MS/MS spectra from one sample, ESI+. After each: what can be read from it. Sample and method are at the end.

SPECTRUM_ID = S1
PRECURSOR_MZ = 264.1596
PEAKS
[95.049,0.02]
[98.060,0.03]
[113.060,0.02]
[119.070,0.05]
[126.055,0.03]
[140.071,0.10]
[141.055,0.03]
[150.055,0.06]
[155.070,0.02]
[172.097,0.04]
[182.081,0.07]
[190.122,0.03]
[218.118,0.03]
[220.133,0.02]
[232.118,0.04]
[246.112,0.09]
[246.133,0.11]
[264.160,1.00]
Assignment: Best ion formula, uncertain: C15H22NO3+. RT 2.5 min.
Peak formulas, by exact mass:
95.049 C6H7O+
98.060 C5H8NO+
113.060 C6H9O2+
119.070 C5H11O3+
126.055 C6H8NO2+
140.071 C7H10NO2+
141.055 C7H9O3+
150.055 C8H8NO2+
155.070 C8H11O3+
172.097 C8H14NO3+
182.081 C9H12NO3+
190.122 C12H16NO+
218.118 C13H16NO2+
220.133 C13H18NO2+
264.160 precursor

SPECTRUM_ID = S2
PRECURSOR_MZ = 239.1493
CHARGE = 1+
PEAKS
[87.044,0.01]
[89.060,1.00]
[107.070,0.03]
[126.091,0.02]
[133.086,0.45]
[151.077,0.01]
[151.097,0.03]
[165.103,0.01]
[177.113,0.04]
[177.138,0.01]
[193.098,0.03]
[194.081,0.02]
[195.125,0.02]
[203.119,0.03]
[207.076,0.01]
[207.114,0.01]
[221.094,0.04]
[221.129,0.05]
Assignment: [M+H]+ of C10H22O6, probably pentaethylene glycol, OCCOCCOCCOCCOCCO. RT 2.4 min.
Peak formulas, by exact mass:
89.060 C4H9O2+ (piece *CCOCCO)
133.086 C6H13O3+ (piece *CCOCCOCCO)
Chance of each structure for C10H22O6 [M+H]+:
0.84 pentaethylene glycol, OCCOCCOCCOCCOCCO
0.16 not listed

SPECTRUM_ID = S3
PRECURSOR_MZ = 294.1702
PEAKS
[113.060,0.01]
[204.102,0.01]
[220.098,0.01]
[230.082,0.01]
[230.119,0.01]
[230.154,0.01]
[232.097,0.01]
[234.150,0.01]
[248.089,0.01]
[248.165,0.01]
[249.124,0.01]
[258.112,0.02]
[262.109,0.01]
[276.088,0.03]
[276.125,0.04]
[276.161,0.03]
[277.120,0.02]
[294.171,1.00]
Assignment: Best ion formula, uncertain: C16H24NO4+. RT 2.4 min.

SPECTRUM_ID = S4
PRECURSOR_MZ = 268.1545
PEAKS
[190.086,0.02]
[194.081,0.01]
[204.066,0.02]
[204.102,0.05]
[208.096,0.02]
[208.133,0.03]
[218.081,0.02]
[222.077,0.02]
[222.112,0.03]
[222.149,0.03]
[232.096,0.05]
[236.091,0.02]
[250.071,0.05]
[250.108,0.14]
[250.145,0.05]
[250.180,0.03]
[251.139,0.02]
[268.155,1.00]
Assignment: Composition C14H22NO4+; not identified further. RT 2.6 min.

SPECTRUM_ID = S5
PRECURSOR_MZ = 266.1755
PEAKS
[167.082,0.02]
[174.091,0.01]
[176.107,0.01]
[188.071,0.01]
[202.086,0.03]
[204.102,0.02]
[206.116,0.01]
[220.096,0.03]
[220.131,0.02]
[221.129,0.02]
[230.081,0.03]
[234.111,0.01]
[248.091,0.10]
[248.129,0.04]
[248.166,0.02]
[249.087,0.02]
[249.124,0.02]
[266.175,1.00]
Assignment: Composition C15H24NO3+; not identified further. This scan alone may not settle the call. RT 2.5 min.

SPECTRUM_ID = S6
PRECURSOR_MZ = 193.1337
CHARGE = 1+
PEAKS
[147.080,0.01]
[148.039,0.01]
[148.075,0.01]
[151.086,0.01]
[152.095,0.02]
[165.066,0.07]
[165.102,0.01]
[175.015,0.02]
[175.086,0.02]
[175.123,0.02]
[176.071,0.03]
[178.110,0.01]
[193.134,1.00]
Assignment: Ion C11H17N2O+, likely [M+H]+ of C11H16N2O; structure open. RT 2.5 min.

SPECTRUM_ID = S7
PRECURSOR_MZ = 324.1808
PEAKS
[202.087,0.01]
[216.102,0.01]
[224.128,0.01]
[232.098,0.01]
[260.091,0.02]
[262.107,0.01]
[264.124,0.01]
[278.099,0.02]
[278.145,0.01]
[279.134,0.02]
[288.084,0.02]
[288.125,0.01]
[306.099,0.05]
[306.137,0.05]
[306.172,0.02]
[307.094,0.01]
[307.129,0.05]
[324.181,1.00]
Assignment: Composition C17H26NO5+; not identified further. Another ion of the same compound would help confirm this. RT 2.3 min.

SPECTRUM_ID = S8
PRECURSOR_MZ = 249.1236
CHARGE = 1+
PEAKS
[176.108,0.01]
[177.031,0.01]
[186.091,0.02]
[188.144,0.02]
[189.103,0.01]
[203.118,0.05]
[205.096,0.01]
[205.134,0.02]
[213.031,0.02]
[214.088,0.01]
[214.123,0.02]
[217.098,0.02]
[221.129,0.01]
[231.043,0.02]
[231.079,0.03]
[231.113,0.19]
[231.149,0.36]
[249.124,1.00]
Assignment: Best ion formula, uncertain: C13H17N2O3+. RT 2.4 min.

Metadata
Source given for the study: environmental samples
Mass spectrometer: Q Exactive
Extract: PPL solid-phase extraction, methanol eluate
Material: seawater dissolved organic matter extract
Dataset: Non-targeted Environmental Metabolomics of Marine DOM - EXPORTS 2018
